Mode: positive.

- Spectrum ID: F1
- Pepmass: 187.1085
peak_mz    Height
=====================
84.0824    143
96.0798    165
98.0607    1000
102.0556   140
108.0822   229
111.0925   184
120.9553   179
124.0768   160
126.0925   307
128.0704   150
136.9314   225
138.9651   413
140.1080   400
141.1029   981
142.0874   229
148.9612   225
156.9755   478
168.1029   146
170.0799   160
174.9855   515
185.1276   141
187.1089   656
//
The ion is C8H15N2O3+. Retention time: 16 s.

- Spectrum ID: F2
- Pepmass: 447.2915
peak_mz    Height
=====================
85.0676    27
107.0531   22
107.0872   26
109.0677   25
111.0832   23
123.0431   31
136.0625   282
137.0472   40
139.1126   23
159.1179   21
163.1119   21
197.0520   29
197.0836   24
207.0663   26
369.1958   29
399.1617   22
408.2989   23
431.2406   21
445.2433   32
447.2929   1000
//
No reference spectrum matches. No formula scored well. Low-mass fragments fit 159.1179 C12H15+, 107.0872 C8H11+. Retention time: 277 s.

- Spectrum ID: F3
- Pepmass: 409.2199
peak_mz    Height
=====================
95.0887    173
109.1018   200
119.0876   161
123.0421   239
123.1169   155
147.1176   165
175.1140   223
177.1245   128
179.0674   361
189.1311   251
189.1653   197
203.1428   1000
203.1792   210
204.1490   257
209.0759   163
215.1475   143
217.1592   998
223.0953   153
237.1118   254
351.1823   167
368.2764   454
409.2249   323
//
Tentative composition C20H34NaO7+. This spectrum alone may not be enough to confirm it. Retention time: 444 s.
Annotated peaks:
- 409.2249 = precursor
- 223.0953 = C10H16NaO4+
- 189.1653 = C14H21+
- 179.0674 = C8H12NaO3+
- 177.1245 = C10H18NaO+
- 175.1140 = C12H15O+
- 147.1176 = C11H15+
- 123.1169 = C9H15+
- 109.1018 = C8H13+

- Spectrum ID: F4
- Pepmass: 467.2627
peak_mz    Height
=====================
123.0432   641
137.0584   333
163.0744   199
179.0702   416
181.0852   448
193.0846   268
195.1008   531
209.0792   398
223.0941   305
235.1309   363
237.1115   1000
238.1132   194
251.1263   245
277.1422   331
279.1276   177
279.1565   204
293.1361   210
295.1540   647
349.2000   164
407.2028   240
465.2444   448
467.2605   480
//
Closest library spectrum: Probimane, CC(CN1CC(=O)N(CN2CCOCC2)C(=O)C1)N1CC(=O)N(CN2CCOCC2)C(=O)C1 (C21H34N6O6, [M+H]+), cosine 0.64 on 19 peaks; too weak to name it. Formula candidates: C23H40NaO8+ (score 0.13, explains 93%). Retention time: 696 s.

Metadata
Source: Ceratotherium simum simum
Acquired on: maXis
Study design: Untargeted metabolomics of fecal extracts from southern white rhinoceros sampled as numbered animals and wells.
Run details: method: C18 RP-UHPLC, positive mode, Bruker maXis Impact; material: feces; extract: methanol
Title: SD Zoo - TheWilds - Maxis
Accession: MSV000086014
